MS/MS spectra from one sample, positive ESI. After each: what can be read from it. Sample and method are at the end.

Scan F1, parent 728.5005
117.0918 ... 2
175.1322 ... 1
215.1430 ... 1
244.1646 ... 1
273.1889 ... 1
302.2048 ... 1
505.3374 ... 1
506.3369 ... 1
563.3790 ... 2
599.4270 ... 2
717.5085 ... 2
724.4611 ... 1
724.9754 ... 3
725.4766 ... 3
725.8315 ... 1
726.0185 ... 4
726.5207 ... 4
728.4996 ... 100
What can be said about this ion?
Not annotated. RT = 495 s

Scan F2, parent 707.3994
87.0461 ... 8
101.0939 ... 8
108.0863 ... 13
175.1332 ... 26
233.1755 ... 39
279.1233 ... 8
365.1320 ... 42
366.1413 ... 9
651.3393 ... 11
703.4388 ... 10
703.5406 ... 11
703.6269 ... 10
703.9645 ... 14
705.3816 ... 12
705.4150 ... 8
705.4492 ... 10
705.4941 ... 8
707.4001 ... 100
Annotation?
Candidate ion formulas, none certain: C38H59O12+ (score 0.20, explains 47%). RT = 493 s

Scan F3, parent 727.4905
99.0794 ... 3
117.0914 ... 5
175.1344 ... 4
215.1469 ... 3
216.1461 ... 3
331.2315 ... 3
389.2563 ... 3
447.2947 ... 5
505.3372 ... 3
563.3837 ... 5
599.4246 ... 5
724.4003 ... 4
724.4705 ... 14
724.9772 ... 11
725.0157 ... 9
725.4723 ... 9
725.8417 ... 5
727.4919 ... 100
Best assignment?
Fragments with one fitting formula: 117.0914 C6H13O2+. RT = 496 s

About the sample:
Species: Homo sapiens
Mass spectrometer: maXis
Preparation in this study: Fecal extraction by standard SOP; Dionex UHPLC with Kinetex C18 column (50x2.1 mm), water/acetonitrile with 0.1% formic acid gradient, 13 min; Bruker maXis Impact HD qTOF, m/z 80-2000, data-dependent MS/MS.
Material: feces
Title: Danone fermentation study
Repository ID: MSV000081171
